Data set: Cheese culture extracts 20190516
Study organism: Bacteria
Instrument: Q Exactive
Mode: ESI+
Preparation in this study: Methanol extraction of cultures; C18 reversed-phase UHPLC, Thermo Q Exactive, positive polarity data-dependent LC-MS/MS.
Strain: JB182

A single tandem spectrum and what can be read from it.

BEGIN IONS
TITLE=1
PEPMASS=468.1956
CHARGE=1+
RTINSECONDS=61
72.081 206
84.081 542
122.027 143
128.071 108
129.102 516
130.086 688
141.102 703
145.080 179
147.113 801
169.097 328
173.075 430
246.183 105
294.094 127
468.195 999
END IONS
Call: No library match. Formula candidates: C25H30N3O4S+, score 0.79. The first would be C25H29N3O4S as [M+H]+. If C25H30N3O4S+: fragment formulas: 173.075 C7H13N2OS+, 169.097 C8H13N2O2+, 147.113 C6H15N2O2+, 145.080 C6H13N2S+, 141.102 C7H13N2O+, 130.086 C6H12NO2+, 129.102 C6H13N2O+, 128.071 C6H10NO2+, 122.027 C3H8NO2S+, 84.081 C5H10N+, 72.081 C4H10N+.
